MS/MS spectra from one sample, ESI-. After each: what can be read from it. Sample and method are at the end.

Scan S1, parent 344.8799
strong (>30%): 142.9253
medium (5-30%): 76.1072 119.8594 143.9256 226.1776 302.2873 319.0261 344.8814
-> Likely inorganic or metal-containing ion. A better scan would help confirm this. RT = 750 s CE 40.

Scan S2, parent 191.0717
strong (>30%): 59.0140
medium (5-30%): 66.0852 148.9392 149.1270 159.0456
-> Mass differences fit CH4O to 159.0456. Ranked ion formulas (unconfirmed): C11H11O3-, score 0.82. Top candidate: [M-H]- of C11H12O3. Assuming C11H11O3-: assigned ions: 159.0456 C10H7O2-, 59.0140 C2H3O2-. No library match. RT = 744 s CE 40.

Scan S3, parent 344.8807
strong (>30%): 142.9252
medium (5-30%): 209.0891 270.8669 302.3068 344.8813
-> Likely inorganic or metal-containing ion. RT = 745 s CE 40.

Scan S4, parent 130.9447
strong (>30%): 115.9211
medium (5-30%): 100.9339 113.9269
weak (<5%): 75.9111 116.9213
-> Likely inorganic or metal-containing ion. RT = 749 s CE 40.

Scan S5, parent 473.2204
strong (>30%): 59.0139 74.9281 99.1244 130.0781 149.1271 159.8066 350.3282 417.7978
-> Tentative composition C26H33O8-. A better scan would help confirm this. Some main peaks are unassigned, so the spectrum may be mixed. RT = 750 s CE 40.

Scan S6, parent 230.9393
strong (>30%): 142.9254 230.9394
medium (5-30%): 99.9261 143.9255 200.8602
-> Likely inorganic or metal-containing ion. RT = 752 s CE 40.

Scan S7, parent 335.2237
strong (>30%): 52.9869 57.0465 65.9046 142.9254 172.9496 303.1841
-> Tentative composition C20H31O4-. Some main peaks are unassigned, so the spectrum may be mixed. The spectrum may be mixed. RT = 748 s CE 40.

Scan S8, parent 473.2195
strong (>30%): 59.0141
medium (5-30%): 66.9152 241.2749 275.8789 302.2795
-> Tentative composition C26H33O8-. RT = 746 s CE 40.
Structure candidates for C24H30O6 [M+CH3COO]-, most likely first: CC(=O)OCC(=O)C1(O)C(C)CC2C3CCC4=CC(=O)C=CC4(C)C3C(=O)CC21C (12%); not listed (88%)
Fragment ions: 59.0141 C2H3O2-

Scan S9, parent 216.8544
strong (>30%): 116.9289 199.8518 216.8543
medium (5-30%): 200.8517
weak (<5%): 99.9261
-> Likely inorganic or metal-containing ion. RT = 752 s CE 40.

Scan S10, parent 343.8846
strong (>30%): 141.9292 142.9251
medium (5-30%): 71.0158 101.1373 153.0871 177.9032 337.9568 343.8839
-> Likely inorganic or metal-containing ion. A better scan would help confirm this. RT = 751 s CE 40.

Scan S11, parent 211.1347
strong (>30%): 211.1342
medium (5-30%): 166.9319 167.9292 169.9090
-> Tentative composition C12H19O3-. A better scan would help confirm this. RT = 748 s CE 40.

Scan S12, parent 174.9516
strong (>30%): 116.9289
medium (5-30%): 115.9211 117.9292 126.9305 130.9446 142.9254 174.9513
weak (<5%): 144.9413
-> Likely inorganic or metal-containing ion. RT = 753 s CE 40.

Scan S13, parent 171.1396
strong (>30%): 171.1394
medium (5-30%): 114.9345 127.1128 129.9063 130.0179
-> The ion is C10H19O2-. The spectrum may be mixed. RT = 744 s CE 40.

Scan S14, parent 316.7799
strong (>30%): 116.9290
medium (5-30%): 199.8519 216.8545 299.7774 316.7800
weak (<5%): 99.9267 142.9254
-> Likely inorganic or metal-containing ion. RT = 743 s CE 40.

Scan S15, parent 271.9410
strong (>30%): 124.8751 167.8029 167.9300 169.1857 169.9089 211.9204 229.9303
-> Likely inorganic or metal-containing ion. RT = 746 s CE 40.

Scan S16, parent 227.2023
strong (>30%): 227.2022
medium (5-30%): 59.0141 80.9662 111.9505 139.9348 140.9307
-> Ion C14H27O2-, likely [M-H]- of C14H28O2; structure open. RT = 751 s CE 40.

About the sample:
Organism or sample type: Mus musculus
Acquired on: Thermo Q Exactive HF hybrid Orbitrap
Material: anterior cingulate cortex
Genotype: FMR1 knockout
Sample: sample source: Anterior Cingulate Cortex; treatment: KO; chromatography: Reversed phase; Thermo Hypersil GOLD aQ (100 x 2.1mm,1.9um)
Title: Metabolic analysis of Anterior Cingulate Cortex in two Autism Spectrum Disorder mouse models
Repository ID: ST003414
